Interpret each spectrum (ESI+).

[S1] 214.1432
(124.075, 0.229) C7H10NO+ (C4H10O2 lost) / (135.118, 0.021) / (138.092, 0.185) / (146.959, 0.021) / (150.126, 0.067)
(151.129, 0.026) / (178.122, 0.099) C11H16NO+ (2 H2O lost) / (179.106, 0.035) C11H15O2+ (H2O + NH3 lost) / (196.133, 0.042) C11H18NO2+ (H2O lost) / (214.144, 1.000) precursor
ID: Ion C11H20NO3+, likely [M+H]+ of C11H19NO3; structure open. A better scan would help confirm this. Retention time: 2.5 min.
Structure candidates for C11H19NO3 [M+H]+, most likely first: CC1(C)OC2CN3CCCC(O)C3C2O1 (0.07); CC(O)C(O)CCc1cccn1CCO (in silico) (0.05); something else (0.88)

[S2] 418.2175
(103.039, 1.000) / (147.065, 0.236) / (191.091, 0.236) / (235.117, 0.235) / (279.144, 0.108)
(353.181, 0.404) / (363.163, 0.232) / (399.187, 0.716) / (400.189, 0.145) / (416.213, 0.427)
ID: Fragments with one fitting formula: 147.065 C6H11O4+, 103.039 C4H7O3+. No confident formula. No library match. Retention time: 2.5 min.

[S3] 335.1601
(229.133, 0.221) C14H17N2O+ / (257.129, 0.250) C15H17N2O2+ (C2H6O3 lost) / (258.132, 0.057) / (275.139, 1.000) C15H19N2O3+ (C2H4O2 lost) / (276.124, 0.101)
(276.139, 0.088) / (317.151, 0.508) / (318.154, 0.136) / (333.155, 0.139) / (335.161, 0.739) precursor
ID: Ion C17H23N2O5+, likely [M+H]+ of C17H22N2O5; structure open. Retention time: 2.5 min.

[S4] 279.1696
(86.097, 0.136) C5H12N+ / (103.055, 0.065) / (120.081, 1.000) C8H10N+ / (121.085, 0.065) / (128.072, 0.047)
(135.101, 0.045) C6H15O3+ / (192.185, 0.051) / (193.064, 0.047) / (233.166, 0.064) / (279.171, 0.433) precursor
ID: Ion C15H23N2O3+, likely [M+H]+ of C15H22N2O3; structure open. A better scan would help confirm this. Retention time: 2.5 min.
Structure candidates for C15H22N2O3 [M+H]+, most likely first: H-Phe-Leu-OH, CC(C)CC(NC(=O)C(N)Cc1ccccc1)C(=O)O (0.13); Phenylalanylisoleucine, CCC(C)C(NC(=O)C(N)Cc1ccccc1)C(=O)O (0.03); something else (0.84)

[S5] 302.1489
(130.067, 0.144) / (132.081, 0.414) C9H10N+ / (142.068, 0.141) / (159.092, 1.000) C10H11N2+ / (160.095, 0.144)
(161.058, 0.120) C8H7N3O+• / (170.059, 0.198) C11H8NO+ / (285.124, 0.703) / (286.127, 0.122) / (302.152, 0.309) precursor
ID: Ion C16H20N3O3+, likely [M+H]+ of C16H19N3O3; structure open. Class: Carboxylic acids and derivatives. Retention time: 2.6 min.
Structure candidates for C16H19N3O3 [M+H]+, most likely first: trp-pro, NC(Cc1c[nH]c2ccccc12)C(=O)N1CCCC1C(=O)O (0.32); something else (0.68)

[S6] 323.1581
(124.075, 1.000) C7H10NO+ / (154.086, 0.249) C8H12NO2+ / (166.053, 0.079) / (170.090, 0.060) / (180.063, 0.151) C7H11NNaO3+
(184.063, 0.064) / (246.117, 0.080) / (305.147, 0.066) C14H22N2NaO4+ (H2O lost) / (306.142, 0.096) / (323.156, 0.116) precursor
ID: Ion C14H24N2NaO5+, likely [M+Na]+ of C14H24N2O5; structure open. This ion alone may not settle the call. Retention time: 2.6 min.

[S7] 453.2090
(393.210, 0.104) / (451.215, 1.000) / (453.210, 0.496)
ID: Composition C18H38KO10+; not identified further. This ion alone may not settle the call. Some main peaks are unassigned, so the spectrum may be mixed. Retention time: 2.6 min.

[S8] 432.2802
(89.059, 0.263) C4H9O2+ from *CCOCCO / (133.085, 0.298) C6H13O3+ from *CCOCCOCCO / (177.112, 0.163) C8H17O4+ from *CCOCCOCCOCCO / (221.138, 0.058) C10H21O5+ from *CCOCCOCCOCCOCCO / (415.254, 1.000) C18H39O10+ (NH3 lost)
(416.257, 0.185) / (432.280, 0.411) precursor
ID: Likely Nonaethylene glycol, OCCOCCOCCOCCOCCOCCOCCOCCOCCO (C18H38O10, [M+NH4]+). Retention time: 2.6 min.
Structure candidates for C18H38O10 [M+NH4]+, most likely first: Nonaethylene glycol, OCCOCCOCCOCCOCCOCCOCCOCCOCCO (0.87); something else (0.13)

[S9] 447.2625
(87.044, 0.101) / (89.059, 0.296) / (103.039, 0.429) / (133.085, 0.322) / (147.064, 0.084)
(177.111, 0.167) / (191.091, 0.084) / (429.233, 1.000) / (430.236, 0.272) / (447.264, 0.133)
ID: Fragments with one fitting formula: 133.085 C6H13O3+, 103.039 C4H7O3+, 89.059 C4H9O2+, 87.044 C4H7O2+. No confident formula. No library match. Retention time: 2.6 min.

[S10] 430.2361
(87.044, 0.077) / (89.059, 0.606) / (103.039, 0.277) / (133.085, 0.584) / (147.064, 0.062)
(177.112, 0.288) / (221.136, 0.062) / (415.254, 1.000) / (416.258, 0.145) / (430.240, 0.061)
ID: Fragments with one fitting formula: 103.039 C4H7O3+, 89.059 C4H9O2+, 87.044 C4H7O2+. No confident formula. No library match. Retention time: 2.6 min.

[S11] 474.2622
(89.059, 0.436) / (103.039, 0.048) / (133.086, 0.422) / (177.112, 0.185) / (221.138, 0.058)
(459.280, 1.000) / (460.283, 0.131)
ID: Fragments with one fitting formula: 133.086 C6H13O3+, 89.059 C4H9O2+. No confident formula. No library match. Retention time: 2.7 min.

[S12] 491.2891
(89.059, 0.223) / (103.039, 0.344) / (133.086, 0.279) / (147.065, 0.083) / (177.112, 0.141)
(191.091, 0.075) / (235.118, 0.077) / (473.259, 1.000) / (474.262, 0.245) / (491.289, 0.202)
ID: Fragments with one fitting formula: 147.065 C6H11O4+, 133.086 C6H13O3+, 103.039 C4H7O3+, 89.059 C4H9O2+. No confident formula. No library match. Retention time: 2.7 min.

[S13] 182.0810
(113.969, 0.101) / (123.080, 0.052) C8H11O+ (CHNO2 lost) / (136.075, 0.708) C8H10NO+ (CH2O2 lost) / (137.081, 0.101) / (158.984, 0.066)
(163.078, 0.085) / (164.071, 1.000) C9H10NO2+ (H2O lost) / (165.069, 0.085) / (178.991, 0.054) / (182.078, 0.141)
ID: Ion C9H12NO3+, likely [M+H]+ of C9H11NO3; structure open. A better scan would help confirm this. Retention time: 2.7 min.
Structure candidates for C9H11NO3 [M+H]+, most likely first: Tyrosine, NC(Cc1ccc(O)cc1)C(=O)O (0.12); something else (0.88)

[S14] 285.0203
(92.050, 0.165) C6H6N+ / (108.044, 0.201) C6H6NO+ / (156.011, 1.000) C6H6NO2S+ / (157.013, 0.084) / (285.021, 0.526) precursor
ID: [M+H]+ of C10H9ClN4O2S; probably Sulfachloropyridazine, Nc1ccc(S(=O)(=O)Nc2ccc(Cl)nn2)cc1 or a near isomer. A better scan would help confirm this. Retention time: 2.7 min.
Structure candidates for C10H9ClN4O2S [M+H]+, most likely first: Sulfaclozine, Nc1ccc(S(=O)(=O)Nc2cncc(Cl)n2)cc1 (0.30); Sulfachloropyridazine, Nc1ccc(S(=O)(=O)Nc2ccc(Cl)nn2)cc1 (0.23); sulfachlorpyrazine, Nc1ccc(S(=O)(=O)Nc2cnc(Cl)cn2)cc1 (0.03); something else (0.44)

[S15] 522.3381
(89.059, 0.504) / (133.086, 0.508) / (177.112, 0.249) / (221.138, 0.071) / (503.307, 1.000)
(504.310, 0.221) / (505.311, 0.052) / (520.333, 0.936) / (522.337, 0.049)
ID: Fragments with one fitting formula: 133.086 C6H13O3+, 89.059 C4H9O2+. No confident formula. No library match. Retention time: 2.8 min.

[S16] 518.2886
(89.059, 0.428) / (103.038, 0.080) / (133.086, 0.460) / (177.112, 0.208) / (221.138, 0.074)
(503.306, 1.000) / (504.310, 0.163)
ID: Fragments with one fitting formula: 133.086 C6H13O3+, 103.038 C4H7O3+, 89.059 C4H9O2+. No confident formula. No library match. Retention time: 2.8 min.

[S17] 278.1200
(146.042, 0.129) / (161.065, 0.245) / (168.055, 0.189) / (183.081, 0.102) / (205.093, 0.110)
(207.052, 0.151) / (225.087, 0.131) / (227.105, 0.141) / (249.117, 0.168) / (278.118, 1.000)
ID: No confident formula. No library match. Retention time: 2.8 min.

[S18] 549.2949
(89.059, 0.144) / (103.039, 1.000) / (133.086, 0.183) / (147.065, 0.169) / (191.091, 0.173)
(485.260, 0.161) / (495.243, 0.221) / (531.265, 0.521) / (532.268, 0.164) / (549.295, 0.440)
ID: Fragments with one fitting formula: 133.086 C6H13O3+, 103.039 C4H7O3+, 89.059 C4H9O2+. No confident formula. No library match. Retention time: 2.8 min.

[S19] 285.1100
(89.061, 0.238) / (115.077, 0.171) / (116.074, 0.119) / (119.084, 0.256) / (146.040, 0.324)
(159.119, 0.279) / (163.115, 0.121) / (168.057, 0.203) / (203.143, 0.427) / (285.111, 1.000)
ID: Tentative composition C15H18NaO4+. A better scan would help confirm this. Retention time: 2.8 min.

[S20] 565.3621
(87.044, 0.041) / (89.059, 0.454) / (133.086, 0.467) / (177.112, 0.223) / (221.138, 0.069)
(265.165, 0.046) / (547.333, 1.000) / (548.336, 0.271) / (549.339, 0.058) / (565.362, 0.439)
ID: Fragments with one fitting formula: 133.086 C6H13O3+, 89.059 C4H9O2+. No confident formula. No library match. Retention time: 2.9 min.

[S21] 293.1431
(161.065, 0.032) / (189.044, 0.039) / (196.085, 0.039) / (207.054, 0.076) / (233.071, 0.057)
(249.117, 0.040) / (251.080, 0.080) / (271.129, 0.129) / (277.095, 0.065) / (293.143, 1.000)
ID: Likely calcium adduct ion: CaC15H25O3+. Retention time: 2.9 min.

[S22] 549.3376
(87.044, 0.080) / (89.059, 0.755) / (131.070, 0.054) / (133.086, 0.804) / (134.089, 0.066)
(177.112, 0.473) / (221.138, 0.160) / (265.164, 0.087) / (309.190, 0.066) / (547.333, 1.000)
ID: Fragments with one fitting formula: 133.086 C6H13O3+, 131.070 C6H11O3+, 89.059 C4H9O2+, 87.044 C4H7O2+. No confident formula. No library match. Retention time: 2.9 min.

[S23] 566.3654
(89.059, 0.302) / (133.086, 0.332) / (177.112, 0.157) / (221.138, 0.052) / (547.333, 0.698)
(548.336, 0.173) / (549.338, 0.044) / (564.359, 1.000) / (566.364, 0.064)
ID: Fragments with one fitting formula: 133.086 C6H13O3+, 89.059 C4H9O2+. No confident formula. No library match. Retention time: 2.9 min.

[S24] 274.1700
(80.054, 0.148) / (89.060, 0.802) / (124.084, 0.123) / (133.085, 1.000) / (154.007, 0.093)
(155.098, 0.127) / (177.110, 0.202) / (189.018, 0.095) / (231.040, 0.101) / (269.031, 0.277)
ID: No confident formula. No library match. Retention time: 2.9 min.

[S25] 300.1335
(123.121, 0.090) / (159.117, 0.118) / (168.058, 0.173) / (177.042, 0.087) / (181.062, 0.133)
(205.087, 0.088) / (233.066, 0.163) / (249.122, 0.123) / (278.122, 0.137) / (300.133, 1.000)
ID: Tentative composition C16H18N3O3+. A better scan would help confirm this. Retention time: 2.9 min.

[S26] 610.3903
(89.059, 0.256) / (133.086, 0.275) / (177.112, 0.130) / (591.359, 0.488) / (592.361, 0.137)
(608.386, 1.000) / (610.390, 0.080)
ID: Fragments with one fitting formula: 133.086 C6H13O3+, 89.059 C4H9O2+. No confident formula. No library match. Retention time: 2.9 min.

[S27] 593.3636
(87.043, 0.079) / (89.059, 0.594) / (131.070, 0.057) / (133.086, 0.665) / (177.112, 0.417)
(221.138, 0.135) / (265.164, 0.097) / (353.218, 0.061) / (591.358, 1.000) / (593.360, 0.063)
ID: Fragments with one fitting formula: 133.086 C6H13O3+, 131.070 C6H11O3+, 89.059 C4H9O2+, 87.043 C4H7O2+. No confident formula. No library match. Retention time: 2.9 min.

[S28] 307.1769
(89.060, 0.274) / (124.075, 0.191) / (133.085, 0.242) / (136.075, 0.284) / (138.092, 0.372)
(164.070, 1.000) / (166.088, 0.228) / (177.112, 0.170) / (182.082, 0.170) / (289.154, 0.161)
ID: Fragments with one fitting formula: 138.092 C8H12NO+, 124.075 C7H10NO+, 89.060 C4H9O2+. Tentative formulas, best first: C15H23N4O3+ 0.08. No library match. Retention time: 2.9 min.

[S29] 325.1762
(126.091, 0.065) C7H12NO+ / (136.075, 0.396) C8H10NO+ / (164.071, 1.000) C9H10NO2+ / (165.073, 0.154) / (182.081, 0.991) C9H12NO3+
(183.084, 0.112)
ID: Tentative composition C16H25N2O5+. This ion alone may not settle the call. Retention time: 3.0 min.

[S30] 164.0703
(93.070, 0.046) C7H9+ (C2HNO2 lost) / (122.061, 0.121) / (136.076, 1.000) C8H10NO+ (CO lost) / (164.070, 0.691) precursor
ID: Ion C9H10NO2+, likely [M+H]+ of C9H9NO2; structure open. A better scan would help confirm this. Retention time: 3.0 min.
Structure candidates for C9H9NO2 [M+H]+, most likely first: 1-methyl-6,7-dihydroindole-2,3-dione, CN1C(=O)C(=O)C2=C1CCC=C2 (0.23); 7-amino-2,3-dihydro-1-benzofuran-4-carbaldehyde, Nc1ccc(C=O)c2c1OCC2 (0.05); 1-methyl-4,5-dihydroindole-2,3-dione, CN1C(=O)C(=O)C2=C1C=CCC2 (0.03); something else (0.69)

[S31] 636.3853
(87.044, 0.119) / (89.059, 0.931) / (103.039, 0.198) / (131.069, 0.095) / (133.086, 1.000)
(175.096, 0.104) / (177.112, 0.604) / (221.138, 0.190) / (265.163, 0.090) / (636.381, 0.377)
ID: Fragments with one fitting formula: 133.086 C6H13O3+, 103.039 C4H7O3+, 89.059 C4H9O2+, 87.044 C4H7O2+. No confident formula. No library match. Retention time: 3.0 min.

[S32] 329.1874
(87.043, 0.127) C4H7O2+ / (89.059, 1.000) / (133.086, 0.654) / (144.077, 0.403) / (166.090, 0.307)
(168.053, 0.093) / (177.113, 0.281) / (188.102, 0.144) / (210.115, 0.097) / (329.186, 0.117) precursor
ID: Tentative composition C19H25N2O3+. A better scan would help confirm this. Retention time: 3.0 min.

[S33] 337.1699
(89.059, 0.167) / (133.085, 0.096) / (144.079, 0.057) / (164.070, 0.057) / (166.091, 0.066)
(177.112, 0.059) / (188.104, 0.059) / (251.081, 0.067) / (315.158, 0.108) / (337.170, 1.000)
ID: Fragments with one fitting formula: 89.059 C4H9O2+. No confident formula. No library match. Retention time: 3.0 min.

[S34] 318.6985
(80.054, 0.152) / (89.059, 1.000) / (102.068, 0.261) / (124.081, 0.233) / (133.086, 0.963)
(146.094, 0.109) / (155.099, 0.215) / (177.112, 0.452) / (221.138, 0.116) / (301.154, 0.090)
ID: Fragments with one fitting formula: 89.059 C4H9O2+. No confident formula. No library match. Retention time: 3.0 min.

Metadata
Organism or sample type: Homo sapiens
MS platform: maXis
Study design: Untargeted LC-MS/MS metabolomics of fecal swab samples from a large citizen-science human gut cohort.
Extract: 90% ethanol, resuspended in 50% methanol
Material: feces
Title: AmericanGut3K dataset
MassIVE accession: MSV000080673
